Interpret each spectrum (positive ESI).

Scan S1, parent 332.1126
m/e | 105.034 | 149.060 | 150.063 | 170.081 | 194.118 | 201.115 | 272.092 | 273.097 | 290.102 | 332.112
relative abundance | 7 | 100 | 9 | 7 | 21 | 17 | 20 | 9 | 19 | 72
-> Best ion formula, uncertain: C17H18NO6+. A better scan would help confirm this. (p = 0.76). Elutes at 2.3 min.
Peaks: 332.112 = C17H18NO6+ (precursor) | 290.102 = C15H16NO5+ loss of C2H2O | 272.092 = C15H14NO4+ loss of C2H4O2 | 201.115 = C13H15NO+• | 170.081 = C8H12NO3+ loss of C9H6O3 | 149.060 = C9H9O2+ loss of C8H9NO4 | 105.034 = C7H5O+

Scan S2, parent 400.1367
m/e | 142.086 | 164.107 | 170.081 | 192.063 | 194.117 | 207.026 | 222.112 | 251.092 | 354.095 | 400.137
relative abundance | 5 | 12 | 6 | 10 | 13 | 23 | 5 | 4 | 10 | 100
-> Best ion formula, uncertain: C19H23NNaO7+. This ion alone may not settle the call. (p = 0.74). Elutes at 2.3 min.
Peaks: 400.137 = C19H23NNaO7+ (precursor) | 354.095 = C17H17NNaO6+ loss of C2H6O | 251.092 = C13H15O5+ loss of C6H8NNaO2 | 222.112 = C12H16NO3+ loss of C7H7NaO4 | 207.026 = C8H8NaO5+ loss of C11H15NO2 | 194.117 = C11H16NO2+ | 192.063 = C8H11NNaO3+ | 170.081 = C8H12NO3+ | 164.107 = C10H14NO+ | 142.086 = C7H12NO2+

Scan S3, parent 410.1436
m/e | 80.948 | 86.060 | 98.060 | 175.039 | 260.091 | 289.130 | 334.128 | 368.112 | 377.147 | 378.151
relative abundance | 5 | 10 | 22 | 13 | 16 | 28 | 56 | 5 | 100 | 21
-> Ranked ion formulas (unconfirmed): C19H24NO9+ (77% of fragment height). Assuming C19H24NO9+: assigned ions: 334.128 C17H20NO6+, 260.091 C14H14NO4+, 175.039 C10H7O3+. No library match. Elutes at 2.4 min.

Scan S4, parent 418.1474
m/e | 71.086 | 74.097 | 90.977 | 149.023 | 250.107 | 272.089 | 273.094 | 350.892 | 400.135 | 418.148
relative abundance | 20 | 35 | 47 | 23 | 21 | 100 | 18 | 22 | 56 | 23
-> Losses from the precursor: C6H10O4 to 272.089. By mass alone: 74.097 C4H12N+, 71.086 C5H11+. No confident formula. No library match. Elutes at 2.4 min.

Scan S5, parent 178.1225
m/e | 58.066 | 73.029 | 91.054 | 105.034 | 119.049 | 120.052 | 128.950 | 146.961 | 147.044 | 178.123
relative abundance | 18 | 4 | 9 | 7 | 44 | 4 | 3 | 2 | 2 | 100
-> Ion C11H16NO+, likely [M]+ of C11H16NO; structure open. (p = 0.84). Elutes at 2.4 min.
Possible structures for C11H16NO [M]+ (probability): trimethyl(phenacyl)azanium, C[N+](C)(C)CC(=O)c1ccccc1 0.52 | other 0.48
Peaks: 178.123 = C11H16NO+ (precursor) | 119.049 = C8H7O+ loss of C3H9N | 105.034 = C7H5O+ loss of C4H11N | 91.054 = C7H7+ loss of C4H9NO | 58.066 = C3H8N+ loss of C8H8O

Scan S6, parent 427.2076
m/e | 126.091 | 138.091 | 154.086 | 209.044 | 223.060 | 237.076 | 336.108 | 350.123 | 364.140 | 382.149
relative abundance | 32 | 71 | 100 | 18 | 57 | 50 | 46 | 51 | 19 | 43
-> Losses from the precursor: C2H7N to 382.149. By mass alone: 126.091 C7H12NO+. Ranked ion formulas (unconfirmed): C20H31N2O8+ (76% of fragment height). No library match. Elutes at 2.4 min.

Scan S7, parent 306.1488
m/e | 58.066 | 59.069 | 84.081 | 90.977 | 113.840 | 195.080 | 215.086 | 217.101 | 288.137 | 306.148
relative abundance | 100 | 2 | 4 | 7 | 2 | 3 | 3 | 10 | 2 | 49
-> Best ion formula, uncertain: C20H20NO2+. (p = 0.57). Elutes at 2.4 min.
Peaks: 306.148 = C20H20NO2+ (precursor) | 217.101 = C17H13+ loss of C3H7NO2 | 58.066 = C3H8N+

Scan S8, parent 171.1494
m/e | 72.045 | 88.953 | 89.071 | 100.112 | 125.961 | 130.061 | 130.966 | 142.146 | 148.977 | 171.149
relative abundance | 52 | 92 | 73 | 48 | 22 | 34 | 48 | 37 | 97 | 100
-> Ion C9H19N2O+, likely [M+H]+ of C9H18N2O; structure open. Much of the strong signal is not assigned to this ion. Elutes at 2.4 min.

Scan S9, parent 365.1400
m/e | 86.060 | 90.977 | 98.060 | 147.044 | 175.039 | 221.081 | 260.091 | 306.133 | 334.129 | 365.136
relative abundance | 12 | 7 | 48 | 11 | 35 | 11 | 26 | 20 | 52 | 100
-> By mass alone: 98.060 C5H8NO+, 86.060 C4H8NO+. No confident formula. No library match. Elutes at 2.4 min.

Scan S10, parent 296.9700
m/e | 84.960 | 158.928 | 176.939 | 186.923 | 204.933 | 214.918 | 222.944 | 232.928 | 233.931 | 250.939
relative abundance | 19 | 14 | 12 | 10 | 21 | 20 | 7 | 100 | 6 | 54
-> Reads as inorganic or metal-containing ion. (p = 0.80). Elutes at 2.4 min.

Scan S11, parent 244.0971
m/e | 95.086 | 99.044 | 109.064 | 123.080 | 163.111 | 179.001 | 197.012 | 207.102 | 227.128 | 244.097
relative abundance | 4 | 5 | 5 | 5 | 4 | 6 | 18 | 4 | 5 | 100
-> Best ion formula, uncertain: C14H14NO3+. This ion alone may not settle the call. Elutes at 2.4 min.

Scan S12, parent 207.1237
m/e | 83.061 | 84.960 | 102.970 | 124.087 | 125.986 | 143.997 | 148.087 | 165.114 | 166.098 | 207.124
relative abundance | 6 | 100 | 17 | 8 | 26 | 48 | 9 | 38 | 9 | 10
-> Best ion formula, uncertain: C10H15N4O+. The call may need more than this one scan. Much of the strong signal is not assigned to this ion. Elutes at 2.4 min.

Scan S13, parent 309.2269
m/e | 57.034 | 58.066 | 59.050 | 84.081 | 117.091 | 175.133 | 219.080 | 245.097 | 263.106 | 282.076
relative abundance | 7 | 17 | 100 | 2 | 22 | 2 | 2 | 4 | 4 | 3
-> Ion C15H33O6+, likely [M+H]+ of C15H32O6; structure open. A better scan would help confirm this. (p = 0.92). Elutes at 2.4 min.
Peaks: 117.091 = C6H13O2+ loss of C9H20O4 | 59.050 = C3H7O+ | 57.034 = C3H5O+

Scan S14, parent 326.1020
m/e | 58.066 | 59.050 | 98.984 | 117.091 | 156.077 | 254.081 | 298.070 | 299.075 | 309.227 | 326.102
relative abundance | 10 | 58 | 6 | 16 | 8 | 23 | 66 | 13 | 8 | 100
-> Ion C18H16NO5+, likely [M+H]+ of C18H15NO5; structure open. (p = 0.78). Elutes at 2.4 min.
Peaks: 326.102 = C18H16NO5+ (precursor) | 298.070 = C16H12NO5+ loss of C2H4 | 254.081 = C15H12NO3+ loss of C3H4O2 | 59.050 = C3H7O+ | 58.066 = C3H8N+

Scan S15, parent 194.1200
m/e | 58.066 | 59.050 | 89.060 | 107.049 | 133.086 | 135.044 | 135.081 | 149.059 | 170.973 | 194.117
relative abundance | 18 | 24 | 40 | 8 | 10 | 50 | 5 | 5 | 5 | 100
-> Ion C11H16NO2+, likely [M+H]+ of C11H15NO2; structure open. (p = 0.85). Elutes at 2.5 min.
Peaks: 194.117 = C11H16NO2+ (precursor) | 149.059 = C9H9O2+ loss of C2H7N | 135.081 = C9H11O+ loss of C2H5NO | 135.044 = C8H7O2+ loss of C3H9N | 107.049 = C7H7O+ loss of C4H9NO | 59.050 = C3H7O+ loss of C8H9NO | 58.066 = C3H8N+ loss of C8H8O2

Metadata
Sample origin: Homo sapiens
Mass spectrometer: Q Exactive
Method: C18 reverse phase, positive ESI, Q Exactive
Extract: ethanol-water (9:1)
Run type: standard
